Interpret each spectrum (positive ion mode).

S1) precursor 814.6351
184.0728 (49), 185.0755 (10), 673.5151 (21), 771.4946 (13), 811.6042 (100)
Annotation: Ion formula probably C46H89NO8P+. Elutes at 408 s.

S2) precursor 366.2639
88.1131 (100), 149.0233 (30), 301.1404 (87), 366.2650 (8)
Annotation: Ion formula probably C21H36NO4+. Possibly formed in the source. Elutes at 438 s.

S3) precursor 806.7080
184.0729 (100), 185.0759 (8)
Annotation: Ion C45H97N3O6P+, likely [M+NH4]+ of C45H93N2O6P; structure open. Elutes at 442 s.
Assigned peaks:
m/z 184.0729 C5H15NO4P+

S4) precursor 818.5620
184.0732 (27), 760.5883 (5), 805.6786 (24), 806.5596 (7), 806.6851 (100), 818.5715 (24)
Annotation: Ion formula probably C45H82NNaO8P+. A better scan would help confirm this. Much of the strong signal is not assigned to this ion. Elutes at 442 s.

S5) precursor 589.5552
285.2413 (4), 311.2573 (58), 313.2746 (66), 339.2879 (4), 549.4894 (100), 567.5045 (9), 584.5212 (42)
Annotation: Ion formula probably C39H73O3+. Elutes at 445 s.

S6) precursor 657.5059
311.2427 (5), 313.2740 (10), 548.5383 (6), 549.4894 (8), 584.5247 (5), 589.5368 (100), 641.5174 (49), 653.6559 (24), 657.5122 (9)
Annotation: Likely inorganic or metal-containing ion. Elutes at 446 s.

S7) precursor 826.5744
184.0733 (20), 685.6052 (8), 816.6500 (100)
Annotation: Ion formula probably C49H81NO7P+. Much of the strong signal is not assigned to this ion. Elutes at 462 s.

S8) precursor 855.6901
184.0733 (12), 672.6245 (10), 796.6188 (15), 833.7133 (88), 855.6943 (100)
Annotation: Ion formula probably C47H97N2NaO7P+. This ion alone may not settle the call. Elutes at 472 s.

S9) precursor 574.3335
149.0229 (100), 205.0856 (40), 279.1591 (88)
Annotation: [2M+NH4]+ of C16H22O4; a weak lead is Dibutyl phthalate, CCCCOC(=O)c1ccccc1C(=O)OCCCC or something close to it. This ion alone may not settle the call. Elutes at 551 s.
Assigned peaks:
m/z 279.1591 C16H23O4+
m/z 205.0856 C12H13O3+
m/z 149.0229 C8H5O3+

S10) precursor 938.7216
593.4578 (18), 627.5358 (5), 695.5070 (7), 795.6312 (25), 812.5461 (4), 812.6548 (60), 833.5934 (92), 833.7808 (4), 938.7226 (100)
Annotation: Ion formula probably C61H96NO6+. Elutes at 570 s.
Assigned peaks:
m/z 938.7226 precursor
m/z 812.6548 C54H86NO4+
m/z 795.6312 C54H83O4+
m/z 627.5358 C41H71O4+

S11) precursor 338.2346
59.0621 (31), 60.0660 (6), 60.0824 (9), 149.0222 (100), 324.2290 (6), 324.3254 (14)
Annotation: Ion formula probably C19H32NO4+. Likely class: Benzene and substituted derivatives. Elutes at 587 s.
Assigned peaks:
m/z 149.0222 C8H5O3+

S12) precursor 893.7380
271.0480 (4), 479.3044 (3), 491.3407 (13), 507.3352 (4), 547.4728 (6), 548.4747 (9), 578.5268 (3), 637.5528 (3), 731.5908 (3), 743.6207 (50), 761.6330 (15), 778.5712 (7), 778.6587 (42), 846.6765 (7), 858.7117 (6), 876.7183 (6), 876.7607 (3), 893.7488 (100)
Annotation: Ion formula probably C57H98NO6+. The selected precursor is its M+1 isotope peak. Elutes at 590 s.

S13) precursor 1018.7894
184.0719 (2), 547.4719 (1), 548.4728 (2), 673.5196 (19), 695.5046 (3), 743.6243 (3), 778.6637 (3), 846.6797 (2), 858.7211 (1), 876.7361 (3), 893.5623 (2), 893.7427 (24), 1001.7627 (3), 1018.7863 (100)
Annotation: The ion is C67H104NO6+. Likely class: Glycerolipids. A better scan would help confirm this. Elutes at 590 s.
Assigned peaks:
m/z 1018.7863 precursor
m/z 1001.7627 C67H101O6+ (NH3 lost)
m/z 876.7361 C64H94N+
m/z 778.6637 C55H86O2+•
m/z 695.5046 C47H67O4+
m/z 673.5196 C45H69O4+

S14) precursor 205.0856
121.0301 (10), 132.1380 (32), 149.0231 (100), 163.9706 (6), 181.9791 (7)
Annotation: Likely Monobutyl phthalate, CCCCOC(=O)c1ccccc1C(=O)O (C12H14O4, [M+H-H2O]+). Likely class: Benzene and substituted derivatives. Elutes at 599 s.
Candidates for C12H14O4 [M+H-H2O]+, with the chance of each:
Monobutyl phthalate, CCCCOC(=O)c1ccccc1C(=O)O 82%
something else 18%
Assigned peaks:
m/z 149.0231 C8H5O3+ (C4H8 lost)

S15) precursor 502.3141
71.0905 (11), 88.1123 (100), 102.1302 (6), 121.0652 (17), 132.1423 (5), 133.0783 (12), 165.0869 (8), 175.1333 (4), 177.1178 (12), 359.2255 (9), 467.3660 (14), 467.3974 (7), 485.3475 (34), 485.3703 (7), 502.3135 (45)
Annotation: Small ions: 121.0652 C8H9O+, 88.1123 C5H14N+. Elutes at 602 s.

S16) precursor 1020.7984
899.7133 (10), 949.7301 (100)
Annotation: Ion formula probably C67H106NO6+. Elutes at 604 s.
Assigned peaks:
m/z 949.7301 C63H97O6+ (C4H9N lost)
m/z 899.7133 C59H95O6+

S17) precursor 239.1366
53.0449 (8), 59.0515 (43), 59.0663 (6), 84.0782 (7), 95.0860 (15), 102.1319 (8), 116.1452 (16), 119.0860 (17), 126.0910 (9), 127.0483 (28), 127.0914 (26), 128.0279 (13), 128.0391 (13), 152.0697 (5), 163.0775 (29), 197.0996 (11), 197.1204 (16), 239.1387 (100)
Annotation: Small ions: 95.0860 C7H11+. Elutes at 622 s.

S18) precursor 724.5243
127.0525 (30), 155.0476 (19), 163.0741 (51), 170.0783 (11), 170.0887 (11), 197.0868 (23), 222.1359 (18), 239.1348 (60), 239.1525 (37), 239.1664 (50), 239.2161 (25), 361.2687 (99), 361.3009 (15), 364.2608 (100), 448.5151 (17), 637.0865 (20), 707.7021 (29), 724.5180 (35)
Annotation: Ion formula probably C41H75NO7P+. Elutes at 622 s.

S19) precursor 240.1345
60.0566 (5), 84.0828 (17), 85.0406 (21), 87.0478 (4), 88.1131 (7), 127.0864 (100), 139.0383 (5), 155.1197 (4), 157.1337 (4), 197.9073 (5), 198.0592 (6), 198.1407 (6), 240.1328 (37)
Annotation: Formula candidates: C11H18N3O3+ 0.11. Elutes at 638 s.

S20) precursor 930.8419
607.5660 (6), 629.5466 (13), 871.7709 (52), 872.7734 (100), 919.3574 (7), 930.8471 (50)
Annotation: Ion formula probably C59H110NO6+. Likely class: Glycerolipids. The selected precursor is its M+2 isotope peak. Elutes at 652 s.

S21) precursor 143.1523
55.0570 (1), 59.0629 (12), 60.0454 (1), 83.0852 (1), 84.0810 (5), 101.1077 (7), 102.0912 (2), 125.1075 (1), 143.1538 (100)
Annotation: Not annotated. Elutes at 671 s.

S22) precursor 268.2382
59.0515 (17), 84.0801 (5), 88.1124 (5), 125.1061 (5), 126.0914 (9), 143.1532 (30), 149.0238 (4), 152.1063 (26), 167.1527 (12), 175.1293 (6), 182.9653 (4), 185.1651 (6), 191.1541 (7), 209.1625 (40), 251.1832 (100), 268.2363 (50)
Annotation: Small ions: 143.1532 C8H19N2+, 126.0914 C7H12NO+. Elutes at 691 s.

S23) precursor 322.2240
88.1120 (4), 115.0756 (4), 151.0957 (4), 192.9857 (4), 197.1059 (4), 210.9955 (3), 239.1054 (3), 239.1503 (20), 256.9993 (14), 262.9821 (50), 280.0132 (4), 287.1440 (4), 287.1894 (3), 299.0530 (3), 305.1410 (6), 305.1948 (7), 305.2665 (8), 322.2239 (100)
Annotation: Small ions: 115.0756 C6H11O2+, 88.1120 C5H14N+. Elutes at 721 s.

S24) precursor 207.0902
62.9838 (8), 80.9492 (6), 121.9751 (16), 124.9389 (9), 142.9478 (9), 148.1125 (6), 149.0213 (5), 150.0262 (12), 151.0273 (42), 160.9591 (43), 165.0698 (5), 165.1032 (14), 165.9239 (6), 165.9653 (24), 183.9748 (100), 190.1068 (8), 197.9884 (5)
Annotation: Precursor loses C4H8 to 151.0273. Elutes at 725 s.

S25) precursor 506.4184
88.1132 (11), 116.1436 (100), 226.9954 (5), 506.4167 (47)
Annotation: Small ions: 116.1436 C7H18N+. Formula candidates: C31H56NO4+ 0.31. Elutes at 743 s.

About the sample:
Organism: Mus musculus
Material: retinal tissue
Method: QTOF positive mode
Time: 1 year old
Sex: female
Study: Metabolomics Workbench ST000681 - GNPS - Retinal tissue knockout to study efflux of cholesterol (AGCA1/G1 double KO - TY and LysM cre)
